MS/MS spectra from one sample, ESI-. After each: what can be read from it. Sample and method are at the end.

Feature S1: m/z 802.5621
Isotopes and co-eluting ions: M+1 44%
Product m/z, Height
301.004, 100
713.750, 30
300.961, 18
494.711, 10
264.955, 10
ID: Best ion formula, uncertain: C43H81NO10P-. Observed at 11.3 min. CE 40.

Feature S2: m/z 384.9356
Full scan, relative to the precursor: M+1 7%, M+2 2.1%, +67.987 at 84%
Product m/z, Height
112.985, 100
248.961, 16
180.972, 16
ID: Reads as salt cluster ion (C6O6F9Na2-). Estimated probability 0.96. Observed at 11.3 min. CE 40.

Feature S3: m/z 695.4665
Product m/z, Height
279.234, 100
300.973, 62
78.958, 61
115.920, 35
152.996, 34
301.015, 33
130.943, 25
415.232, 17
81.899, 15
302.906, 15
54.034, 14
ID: The ion is C39H68O8P-. The spectrum may be mixed. Observed at 11.3 min. CE 40.

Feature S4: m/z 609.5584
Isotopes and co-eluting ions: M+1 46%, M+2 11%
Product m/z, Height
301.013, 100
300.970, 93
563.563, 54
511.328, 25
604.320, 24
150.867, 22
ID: Best ion formula, uncertain: C37H73N2O4-. A better scan would help confirm this. Much of the strong signal is not assigned to this ion. Observed at 11.3 min. CE 40.

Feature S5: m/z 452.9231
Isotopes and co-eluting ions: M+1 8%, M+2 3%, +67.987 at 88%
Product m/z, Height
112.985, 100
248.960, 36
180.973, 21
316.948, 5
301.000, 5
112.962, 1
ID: Reads as inorganic or metal-containing ion. Estimated probability 0.80. Observed at 11.3 min. CE 40.

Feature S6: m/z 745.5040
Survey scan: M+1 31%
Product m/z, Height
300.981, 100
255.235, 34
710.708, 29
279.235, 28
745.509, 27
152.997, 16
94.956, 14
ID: The ion is C40H74O10P-. A better scan would help confirm this. Much of the strong signal is not assigned to this ion. Observed at 11.3 min. CE 40.

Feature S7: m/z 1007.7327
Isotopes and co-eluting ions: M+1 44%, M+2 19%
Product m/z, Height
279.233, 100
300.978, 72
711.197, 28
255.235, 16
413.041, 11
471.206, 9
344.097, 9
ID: Best ion formula, uncertain: C58H104O11P-. A better scan would help confirm this. Observed at 11.3 min. CE 40.

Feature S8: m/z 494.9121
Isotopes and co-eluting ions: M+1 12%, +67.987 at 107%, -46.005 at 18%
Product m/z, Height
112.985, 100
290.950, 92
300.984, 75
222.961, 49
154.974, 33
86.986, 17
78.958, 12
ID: Reads as inorganic or metal-containing ion. Estimated probability 0.80. Observed at 11.3 min. CE 40.

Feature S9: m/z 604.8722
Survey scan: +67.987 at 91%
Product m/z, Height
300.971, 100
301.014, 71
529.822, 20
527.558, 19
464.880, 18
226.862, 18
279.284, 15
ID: Reads as inorganic or metal-containing ion. Estimated probability 0.65. Observed at 11.3 min. CE 40.

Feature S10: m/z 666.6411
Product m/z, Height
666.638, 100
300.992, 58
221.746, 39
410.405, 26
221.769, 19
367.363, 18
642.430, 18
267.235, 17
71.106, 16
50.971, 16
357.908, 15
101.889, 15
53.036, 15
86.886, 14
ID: Best ion formula, uncertain: C42H84NO4-. Much of the strong signal is not assigned to this ion. The spectrum may be mixed. Observed at 11.3 min. CE 40.

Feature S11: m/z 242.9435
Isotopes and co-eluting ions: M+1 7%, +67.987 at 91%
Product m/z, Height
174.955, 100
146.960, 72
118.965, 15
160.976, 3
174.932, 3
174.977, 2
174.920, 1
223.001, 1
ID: Reads as inorganic or metal-containing ion. A better scan would help confirm this. Estimated probability 0.78. Observed at 11.3 min. CE 40.

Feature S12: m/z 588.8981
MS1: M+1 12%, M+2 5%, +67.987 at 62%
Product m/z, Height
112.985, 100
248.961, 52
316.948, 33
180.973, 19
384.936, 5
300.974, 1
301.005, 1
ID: Reads as inorganic or metal-containing ion. Estimated probability 0.80. Observed at 11.2 min. CE 40.

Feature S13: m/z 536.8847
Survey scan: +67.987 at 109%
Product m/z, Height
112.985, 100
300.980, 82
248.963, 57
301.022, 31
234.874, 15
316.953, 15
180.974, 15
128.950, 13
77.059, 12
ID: Reads as inorganic or metal-containing ion. Estimated probability 0.80. Observed at 11.3 min. CE 40.

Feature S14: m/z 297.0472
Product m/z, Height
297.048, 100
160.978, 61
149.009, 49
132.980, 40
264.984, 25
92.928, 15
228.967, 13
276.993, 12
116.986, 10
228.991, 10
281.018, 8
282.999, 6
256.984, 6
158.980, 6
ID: Reads as inorganic or metal-containing ion. A better scan would help confirm this. Estimated probability 0.78. The spectrum may be mixed. Observed at 11.2 min. CE 40.

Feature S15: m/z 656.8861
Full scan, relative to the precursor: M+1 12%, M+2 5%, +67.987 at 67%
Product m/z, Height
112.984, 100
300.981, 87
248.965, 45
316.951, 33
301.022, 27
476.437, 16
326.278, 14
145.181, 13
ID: Reads as inorganic or metal-containing ion. A better scan would help confirm this. Estimated probability 0.78. Observed at 11.3 min. CE 40.

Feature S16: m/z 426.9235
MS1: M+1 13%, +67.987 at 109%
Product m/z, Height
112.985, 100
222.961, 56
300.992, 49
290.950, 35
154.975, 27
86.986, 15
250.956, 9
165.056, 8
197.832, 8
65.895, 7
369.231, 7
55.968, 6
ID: Reads as inorganic or metal-containing ion. Estimated probability 0.80. Observed at 11.3 min. CE 40.

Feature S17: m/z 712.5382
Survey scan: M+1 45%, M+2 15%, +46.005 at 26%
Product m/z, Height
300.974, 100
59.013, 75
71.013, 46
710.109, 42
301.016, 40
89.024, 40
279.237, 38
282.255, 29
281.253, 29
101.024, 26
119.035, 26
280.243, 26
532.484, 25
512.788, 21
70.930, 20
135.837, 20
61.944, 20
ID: Best ion formula, uncertain: C40H74NO9-. Observed at 11.3 min. CE 40.

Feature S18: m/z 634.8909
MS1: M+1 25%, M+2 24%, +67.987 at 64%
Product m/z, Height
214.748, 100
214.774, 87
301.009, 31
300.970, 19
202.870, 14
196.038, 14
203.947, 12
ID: Reads as inorganic or metal-containing ion. Estimated probability 0.65. Observed at 11.3 min. CE 40.

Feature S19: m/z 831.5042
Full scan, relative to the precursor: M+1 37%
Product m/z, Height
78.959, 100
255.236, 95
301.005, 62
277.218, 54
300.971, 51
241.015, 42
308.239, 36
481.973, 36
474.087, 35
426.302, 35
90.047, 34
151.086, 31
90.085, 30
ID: Likely the lipid PI 34:3 (C43H77O13P, [M-H]-). Observed at 11.3 min. CE 40.

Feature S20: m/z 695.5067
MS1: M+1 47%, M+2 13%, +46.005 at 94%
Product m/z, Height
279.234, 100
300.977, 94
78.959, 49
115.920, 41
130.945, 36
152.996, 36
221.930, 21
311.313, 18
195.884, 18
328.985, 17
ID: Reads as inorganic or metal-containing ion. Estimated probability 0.65. Observed at 11.3 min. CE 40.

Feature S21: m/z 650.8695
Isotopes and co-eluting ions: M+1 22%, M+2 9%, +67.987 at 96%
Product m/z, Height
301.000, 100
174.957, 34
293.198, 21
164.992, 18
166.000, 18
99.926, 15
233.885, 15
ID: Reads as inorganic or metal-containing ion. A better scan would help confirm this. Estimated probability 0.78. Observed at 11.3 min. CE 40.

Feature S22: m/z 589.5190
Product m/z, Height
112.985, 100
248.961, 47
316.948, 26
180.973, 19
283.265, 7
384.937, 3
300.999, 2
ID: Reads as inorganic or metal-containing ion. Estimated probability 0.80. The spectrum may be mixed. Observed at 11.3 min. CE 40.

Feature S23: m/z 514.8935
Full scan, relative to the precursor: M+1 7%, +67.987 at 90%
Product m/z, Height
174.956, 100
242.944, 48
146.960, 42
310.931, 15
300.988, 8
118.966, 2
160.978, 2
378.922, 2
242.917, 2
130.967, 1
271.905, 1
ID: Reads as inorganic or metal-containing ion. A better scan would help confirm this. Estimated probability 0.78. Observed at 11.3 min. CE 40.

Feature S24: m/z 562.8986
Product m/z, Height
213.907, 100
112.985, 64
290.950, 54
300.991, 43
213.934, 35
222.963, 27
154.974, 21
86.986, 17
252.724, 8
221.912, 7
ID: Reads as inorganic or metal-containing ion. Estimated probability 0.65. The spectrum may be mixed. Observed at 11.3 min. CE 40.

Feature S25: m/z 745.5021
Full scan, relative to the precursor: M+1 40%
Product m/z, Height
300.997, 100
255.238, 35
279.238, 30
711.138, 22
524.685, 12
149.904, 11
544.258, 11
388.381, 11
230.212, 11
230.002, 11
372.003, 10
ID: Best ion formula, uncertain: C40H74O10P-. Much of the strong signal is not assigned to this ion. Observed at 11.3 min. CE 40.

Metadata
Source: Triticum aestivum
Acquired on: Thermo Q Exactive HF-X Orbitrap
Material: grain
Strain: Zhoumai 22
Method: negative polarity, C18
Extract: 80% methanol
Run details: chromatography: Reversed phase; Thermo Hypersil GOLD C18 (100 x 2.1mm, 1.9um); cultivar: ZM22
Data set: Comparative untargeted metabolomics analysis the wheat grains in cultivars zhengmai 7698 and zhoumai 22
